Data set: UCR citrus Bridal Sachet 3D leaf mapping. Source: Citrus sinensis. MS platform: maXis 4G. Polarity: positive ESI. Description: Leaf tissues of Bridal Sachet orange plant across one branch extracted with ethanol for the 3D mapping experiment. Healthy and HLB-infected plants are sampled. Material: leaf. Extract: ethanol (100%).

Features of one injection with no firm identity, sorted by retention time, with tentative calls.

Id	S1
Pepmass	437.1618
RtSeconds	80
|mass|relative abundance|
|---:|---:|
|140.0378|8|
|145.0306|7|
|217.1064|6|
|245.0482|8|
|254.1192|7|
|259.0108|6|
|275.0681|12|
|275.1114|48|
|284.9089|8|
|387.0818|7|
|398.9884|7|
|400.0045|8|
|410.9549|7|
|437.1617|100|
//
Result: Composition C16H30NaO12+; not identified further. Another ion of the same compound would help confirm this.

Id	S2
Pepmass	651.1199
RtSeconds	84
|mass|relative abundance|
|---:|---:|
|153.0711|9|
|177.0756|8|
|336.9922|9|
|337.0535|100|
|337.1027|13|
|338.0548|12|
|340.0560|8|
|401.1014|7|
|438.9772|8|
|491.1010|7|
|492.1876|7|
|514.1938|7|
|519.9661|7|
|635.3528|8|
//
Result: Best ion formula, uncertain: C26H28NaO18+. This scan alone may not settle the call.
Annotated peaks: 177.0756 C7H13O5+

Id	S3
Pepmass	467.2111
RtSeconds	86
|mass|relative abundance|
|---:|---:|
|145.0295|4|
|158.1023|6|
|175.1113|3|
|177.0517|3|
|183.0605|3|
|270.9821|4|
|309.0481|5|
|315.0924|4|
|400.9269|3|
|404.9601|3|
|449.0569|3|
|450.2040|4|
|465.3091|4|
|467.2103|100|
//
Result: Composition C18H36NaO12+; not identified further. Another ion of the same compound would help confirm this.

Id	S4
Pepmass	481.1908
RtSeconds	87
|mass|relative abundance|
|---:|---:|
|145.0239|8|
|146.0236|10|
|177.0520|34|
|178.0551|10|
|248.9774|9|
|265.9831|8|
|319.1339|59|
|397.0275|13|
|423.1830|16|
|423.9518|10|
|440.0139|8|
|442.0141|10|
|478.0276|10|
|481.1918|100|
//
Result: Best ion formula, uncertain: C18H34NaO13+. Another ion of the same compound would help confirm this.
Annotated peaks: 319.1339 C12H24NaO8+ (loss of C6H10O5); 481.1918 precursor

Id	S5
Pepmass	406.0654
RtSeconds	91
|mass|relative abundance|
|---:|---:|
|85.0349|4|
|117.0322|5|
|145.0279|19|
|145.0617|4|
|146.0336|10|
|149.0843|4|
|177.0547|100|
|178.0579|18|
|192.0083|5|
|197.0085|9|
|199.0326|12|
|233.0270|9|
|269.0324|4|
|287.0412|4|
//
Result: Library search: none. No formula scored well.

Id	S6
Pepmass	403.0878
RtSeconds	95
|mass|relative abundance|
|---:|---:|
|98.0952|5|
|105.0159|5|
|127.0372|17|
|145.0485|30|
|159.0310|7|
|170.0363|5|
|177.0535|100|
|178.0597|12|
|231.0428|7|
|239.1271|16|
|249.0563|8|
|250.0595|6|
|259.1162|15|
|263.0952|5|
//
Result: Likely formula C16H18O12 ([M+H]+, ion C16H19O12+). This scan alone may not settle the call.
Annotated peaks: 127.0372 C6H7O3+; 145.0485 C6H9O4+; 177.0535 C10H9O3+

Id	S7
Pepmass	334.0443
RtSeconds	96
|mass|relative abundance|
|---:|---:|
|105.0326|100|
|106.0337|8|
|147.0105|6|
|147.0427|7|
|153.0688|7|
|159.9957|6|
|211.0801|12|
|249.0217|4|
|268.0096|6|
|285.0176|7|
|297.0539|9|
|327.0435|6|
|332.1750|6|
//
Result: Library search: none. Tentative formulas, best first: C15H10F2N3O2S+ (score 0.86, explains 81%); C8H18NO9P2+ (score 0.14, explains 74%). Top candidate: [M+H]+ of C15H9F2N3O2S. Assuming C15H10F2N3O2S+: assigned ions: 153.0688 C12H9+, 147.0427 C9H7O2+, 105.0326 C7H5O+.

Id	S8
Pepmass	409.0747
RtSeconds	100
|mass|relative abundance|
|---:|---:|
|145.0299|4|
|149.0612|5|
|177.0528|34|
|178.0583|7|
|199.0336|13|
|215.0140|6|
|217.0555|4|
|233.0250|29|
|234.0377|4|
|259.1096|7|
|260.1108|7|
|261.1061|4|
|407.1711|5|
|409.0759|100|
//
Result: Best ion formula, uncertain: C16H18NaO11+.
Annotated peaks: 217.0555 C5H13O9+ (loss of C11H5NaO2); 233.0250 C6H10NaO8+ (loss of C10H8O3); 409.0759 precursor
Ranked candidates for C16H18O11 [M+Na]+: O-Feruloylgalactaric acid, COc1cc(C=CC(=O)OC(C(=O)O)C(O)C(O)C(O)C(=O)O)ccc1O 14%; other 86%

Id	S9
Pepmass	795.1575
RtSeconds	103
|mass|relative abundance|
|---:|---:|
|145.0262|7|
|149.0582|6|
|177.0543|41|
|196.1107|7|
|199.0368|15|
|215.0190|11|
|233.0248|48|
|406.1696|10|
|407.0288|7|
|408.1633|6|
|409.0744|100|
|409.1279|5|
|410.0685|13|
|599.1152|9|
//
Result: [2M+Na]+ of C16H18O11, probably O-Feruloylgalactaric acid, COc1cc(C=CC(=O)OC(C(=O)O)C(O)C(O)C(O)C(=O)O)ccc1O. Class: Organooxygen compounds. Another ion of the same compound would help confirm this.
Annotated peaks: 145.0262 C7H6NaO2+; 177.0543 C10H9O3+ feruloyl acylium; 215.0190 C8H7O7+; 233.0248 C6H10NaO8+

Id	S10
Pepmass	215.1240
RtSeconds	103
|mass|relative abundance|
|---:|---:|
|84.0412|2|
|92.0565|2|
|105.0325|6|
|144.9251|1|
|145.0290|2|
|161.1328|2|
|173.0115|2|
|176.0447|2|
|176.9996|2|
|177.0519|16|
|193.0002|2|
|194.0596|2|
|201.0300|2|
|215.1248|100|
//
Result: Best ion formula, uncertain: C9H20NaO4+. Another ion of the same compound would help confirm this.

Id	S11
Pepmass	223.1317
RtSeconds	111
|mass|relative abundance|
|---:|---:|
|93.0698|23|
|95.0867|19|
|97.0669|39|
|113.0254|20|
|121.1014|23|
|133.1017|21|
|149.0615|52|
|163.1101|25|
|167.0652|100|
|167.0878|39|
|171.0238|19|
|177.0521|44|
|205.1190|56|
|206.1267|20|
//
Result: Composition C13H19O3+; not identified further. This scan alone may not settle the call. Some main peaks are unassigned, so the spectrum may be mixed.

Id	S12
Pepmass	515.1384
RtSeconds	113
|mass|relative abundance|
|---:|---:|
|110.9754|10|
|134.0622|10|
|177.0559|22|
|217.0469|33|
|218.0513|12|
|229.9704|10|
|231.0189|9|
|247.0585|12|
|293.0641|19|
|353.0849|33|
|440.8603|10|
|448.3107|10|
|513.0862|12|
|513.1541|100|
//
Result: Composition C22H27O14+; not identified further. This scan alone may not settle the call. Some main peaks are unassigned, so the spectrum may be mixed.

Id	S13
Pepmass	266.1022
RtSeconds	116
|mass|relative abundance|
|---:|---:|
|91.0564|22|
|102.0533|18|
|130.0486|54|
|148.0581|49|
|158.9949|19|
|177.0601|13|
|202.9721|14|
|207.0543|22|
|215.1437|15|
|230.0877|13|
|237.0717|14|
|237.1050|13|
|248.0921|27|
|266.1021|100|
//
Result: Likely formula C13H15NO5 ([M+H]+, ion C13H16NO5+).

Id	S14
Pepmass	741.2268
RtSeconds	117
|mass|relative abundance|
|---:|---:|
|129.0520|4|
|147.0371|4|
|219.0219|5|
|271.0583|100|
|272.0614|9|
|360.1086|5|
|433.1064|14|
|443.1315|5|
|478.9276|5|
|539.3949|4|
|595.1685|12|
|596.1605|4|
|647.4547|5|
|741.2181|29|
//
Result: Tentatively Apigenin 7-O-(2G-rhamnosyl)gentiobioside, CC1OC(OC2C(Oc3cc(O)c4c(=O)cc(-c5ccc(O)cc5)oc4c3)OC(COC3OC(CO)C(O)C(O)C3O)C(O)C2O)C(O)C(O)C1O or a related isomer (C33H40O19, [M+H]+). This scan alone may not settle the call.
Annotated peaks: 271.0583 C15H11O5+; 443.1315 C23H23O9+; 595.1685 C27H31O15+ (loss of C6H10O4); 741.2181 precursor

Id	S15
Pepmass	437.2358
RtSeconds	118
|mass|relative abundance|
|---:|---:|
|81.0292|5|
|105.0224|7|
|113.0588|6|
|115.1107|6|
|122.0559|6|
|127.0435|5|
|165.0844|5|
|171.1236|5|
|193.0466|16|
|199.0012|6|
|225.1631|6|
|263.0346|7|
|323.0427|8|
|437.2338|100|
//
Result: Best ion formula, uncertain: C18H38NaO10+. Another ion of the same compound would help confirm this.

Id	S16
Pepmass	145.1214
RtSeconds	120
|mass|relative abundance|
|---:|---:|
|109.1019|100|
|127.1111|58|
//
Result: Likely formula C8H16O2 ([M+H]+, ion C8H17O2+). This scan alone may not settle the call.
Annotated peaks: 109.1019 C8H13+ (loss of 2 H2O); 127.1111 C8H15O+ (loss of H2O)

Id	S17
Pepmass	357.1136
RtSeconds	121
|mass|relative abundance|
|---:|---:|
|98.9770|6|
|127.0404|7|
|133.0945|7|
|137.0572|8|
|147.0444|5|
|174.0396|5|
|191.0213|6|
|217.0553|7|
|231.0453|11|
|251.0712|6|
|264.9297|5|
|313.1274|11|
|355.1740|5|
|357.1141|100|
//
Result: Composition C14H22NaO9+; not identified further. Another ion of the same compound would help confirm this.

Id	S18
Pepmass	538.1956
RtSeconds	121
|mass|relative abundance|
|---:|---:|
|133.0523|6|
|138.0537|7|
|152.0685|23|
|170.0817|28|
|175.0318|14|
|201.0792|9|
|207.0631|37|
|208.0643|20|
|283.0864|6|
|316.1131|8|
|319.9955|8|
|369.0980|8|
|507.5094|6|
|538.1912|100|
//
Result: Best ion formula, uncertain: C25H32NO12+. This scan alone may not settle the call.
Annotated peaks: 138.0537 C7H8NO2+; 152.0685 C8H10NO2+; 170.0817 C8H12NO3+; 207.0631 C11H11O4+; 369.0980 C13H21O12+ (loss of C12H11N); 538.1912 precursor

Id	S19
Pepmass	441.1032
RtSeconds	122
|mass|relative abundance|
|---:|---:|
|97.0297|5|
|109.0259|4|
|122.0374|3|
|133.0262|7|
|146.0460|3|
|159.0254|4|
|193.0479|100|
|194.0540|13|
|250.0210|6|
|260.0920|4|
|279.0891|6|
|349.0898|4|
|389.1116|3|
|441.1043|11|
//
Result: Best ion formula, uncertain: C19H21O12+. This scan alone may not settle the call.
Annotated peaks: 193.0479 C10H9O4+; 349.0898 C17H17O8+ (loss of C2H4O4); 441.1043 precursor

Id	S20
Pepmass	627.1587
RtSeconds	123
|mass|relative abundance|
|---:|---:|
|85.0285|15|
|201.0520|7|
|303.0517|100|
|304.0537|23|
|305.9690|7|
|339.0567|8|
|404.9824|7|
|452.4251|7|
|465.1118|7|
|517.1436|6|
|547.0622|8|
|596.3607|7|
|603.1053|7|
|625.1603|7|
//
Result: Best ion formula, uncertain: C27H31O17+. Class: Flavonoids.
Annotated peaks: 85.0285 C4H5O2+; 201.0520 C12H9O3+; 303.0517 C15H11O7+; 339.0567 C11H15O12+; 465.1118 C25H21O9+ (loss of C2H10O8)

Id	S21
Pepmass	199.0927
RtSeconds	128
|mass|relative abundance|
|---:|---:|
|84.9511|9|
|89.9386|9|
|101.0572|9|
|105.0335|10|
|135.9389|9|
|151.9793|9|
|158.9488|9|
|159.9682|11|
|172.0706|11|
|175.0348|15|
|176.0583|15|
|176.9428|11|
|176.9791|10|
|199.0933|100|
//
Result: Best ion formula, uncertain: C8H16NaO4+. Another ion of the same compound would help confirm this.

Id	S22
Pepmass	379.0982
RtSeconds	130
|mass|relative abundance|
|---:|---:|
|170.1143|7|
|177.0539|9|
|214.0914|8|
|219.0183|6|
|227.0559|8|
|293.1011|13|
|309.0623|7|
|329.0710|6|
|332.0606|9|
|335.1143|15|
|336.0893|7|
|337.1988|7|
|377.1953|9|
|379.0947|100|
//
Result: Composition C16H20NaO9+; not identified further. Another ion of the same compound would help confirm this.

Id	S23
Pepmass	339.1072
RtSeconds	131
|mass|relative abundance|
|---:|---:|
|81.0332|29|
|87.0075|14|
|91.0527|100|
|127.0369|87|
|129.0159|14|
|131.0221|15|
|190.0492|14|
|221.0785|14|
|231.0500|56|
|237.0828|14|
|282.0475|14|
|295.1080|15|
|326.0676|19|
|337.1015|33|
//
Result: Best ion formula, uncertain: C16H19O8+.

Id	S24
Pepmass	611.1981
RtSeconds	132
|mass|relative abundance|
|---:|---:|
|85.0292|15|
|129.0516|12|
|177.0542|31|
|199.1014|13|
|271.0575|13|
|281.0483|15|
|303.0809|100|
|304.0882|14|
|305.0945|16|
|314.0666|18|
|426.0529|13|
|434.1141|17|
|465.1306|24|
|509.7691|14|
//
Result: Tentatively Hesperidin, COc1ccc(C2CC(=O)c3c(O)cc(OC4OC(COC5OC(C)C(O)C(O)C5O)C(O)C(O)C4O)cc3O2)cc1O or a related isomer (C28H34O15, [M+H]+). Class: Flavonoids.
Annotated peaks: 85.0292 C4H5O2+; 177.0542 C10H9O3+; 271.0575 C15H11O5+; 281.0483 C9H13O10+; 305.0945 C23H13O+
Ranked candidates for C28H34O15 [M+H]+: Hesperidin, COc1ccc(C2CC(=O)c3c(O)cc(OC4OC(COC5OC(C)C(O)C(O)C5O)C(O)C(O)C4O)cc3O2)cc1O 26%; COc1cc(O)cc(C2CC(=O)c3c(O)cc(OC4OC(CO)C(O)C(O)C4OC4OC(C)C(O)C(O)C4O)cc3O2)c1 10%; Neohesperidin, COc1ccc(C2CC(=O)c3c(O)cc(OC4OC(CO)C(O)C(O)C4OC4OC(C)C(O)C(O)C4O)cc3O2)cc1O 4%; other 60%

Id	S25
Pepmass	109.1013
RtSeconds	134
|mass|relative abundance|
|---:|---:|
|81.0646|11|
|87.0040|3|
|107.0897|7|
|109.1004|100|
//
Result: Composition C8H13+; not identified further. This scan alone may not settle the call.

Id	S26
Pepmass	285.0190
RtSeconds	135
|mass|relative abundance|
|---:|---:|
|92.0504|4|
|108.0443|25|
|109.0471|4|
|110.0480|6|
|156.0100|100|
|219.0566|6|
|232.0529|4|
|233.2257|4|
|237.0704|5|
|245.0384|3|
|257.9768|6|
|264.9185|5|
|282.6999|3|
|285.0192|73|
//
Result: [M+H]+ of C10H9ClN4O2S, probably Sulfachloropyridazine, Nc1ccc(S(=O)(=O)Nc2ccc(Cl)nn2)cc1. Class: Benzene and substituted derivatives.
Annotated peaks: 108.0443 C6H6NO+ (loss of C4H4ClN3OS); 156.0100 C6H6NO2S+ (piece *S(=O)(=O)c1ccc(N)cc1); 285.0192 precursor
Ranked candidates for C10H9ClN4O2S [M+H]+: Sulfachloropyridazine, Nc1ccc(S(=O)(=O)Nc2ccc(Cl)nn2)cc1 80%; Sulfaclozine, Nc1ccc(S(=O)(=O)Nc2cncc(Cl)n2)cc1 11%; other 9%

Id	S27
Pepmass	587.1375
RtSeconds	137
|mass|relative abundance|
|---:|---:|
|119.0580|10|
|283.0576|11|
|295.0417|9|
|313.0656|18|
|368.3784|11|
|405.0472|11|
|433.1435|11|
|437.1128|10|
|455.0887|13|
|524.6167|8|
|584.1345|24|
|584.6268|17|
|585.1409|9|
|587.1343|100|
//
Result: Best ion formula, uncertain: C26H28NaO14+.
Annotated peaks: 405.0472 C18H13O11+ (loss of C8H15NaO3); 455.0887 C21H20NaO10+ (loss of C5H8O4); 587.1343 precursor
Ranked candidates for C26H28O14 [M+Na]+: O=c1cc(-c2ccc(O)cc2)oc2c(C3OC(CO)C(O)C(O)C3OC3OC(CO)C(O)C3O)c(O)cc(O)c12 14%; O=c1cc(-c2ccc(O)cc2)oc2c(C3OC(CO)C(OC4OCC(O)C(O)C4O)C(O)C3O)c(O)cc(O)c12 4%; other 82%

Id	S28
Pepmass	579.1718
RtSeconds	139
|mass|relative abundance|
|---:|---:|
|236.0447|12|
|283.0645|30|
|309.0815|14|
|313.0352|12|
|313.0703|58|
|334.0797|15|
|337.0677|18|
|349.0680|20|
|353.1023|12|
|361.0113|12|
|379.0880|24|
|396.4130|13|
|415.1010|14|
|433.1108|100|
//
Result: [M+H]+ of C27H30O14; probably Vitexin-2''-O-rhamnoside, CC1OC(OC2C(c3c(O)cc(O)c4c(=O)cc(-c5ccc(O)cc5)oc34)OC(CO)C(O)C2O)C(O)C(O)C1O or a near isomer.
Annotated peaks: 283.0645 C9H15O10+; 309.0815 C11H17O10+; 313.0352 C16H9O7+; 313.0703 C17H13O6+; 337.0677 C19H13O6+; 353.1023 C20H17O6+; 379.0880 C14H19O12+; 415.1010 C21H19O9+ (loss of C6H12O5); 433.1108 C21H21O10+ (loss of C6H10O4)
Ranked candidates for C27H30O14 [M+H]+: isovitexin 2''-O-rhamnoside, CC1OC(OC2C(c3c(O)cc4oc(-c5ccc(O)cc5)cc(=O)c4c3O)OC(CO)C(O)C2O)C(O)C(O)C1O 8%; Vitexin-2''-O-rhamnoside, CC1OC(OC2C(c3c(O)cc(O)c4c(=O)cc(-c5ccc(O)cc5)oc34)OC(CO)C(O)C2O)C(O)C(O)C1O 6%; other 86%

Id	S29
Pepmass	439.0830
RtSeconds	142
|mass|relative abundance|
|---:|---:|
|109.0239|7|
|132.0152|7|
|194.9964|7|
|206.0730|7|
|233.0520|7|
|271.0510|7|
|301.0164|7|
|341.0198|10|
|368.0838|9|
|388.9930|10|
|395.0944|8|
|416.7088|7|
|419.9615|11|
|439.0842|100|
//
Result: Composition C17H20NaO12+; not identified further. Another ion of the same compound would help confirm this.
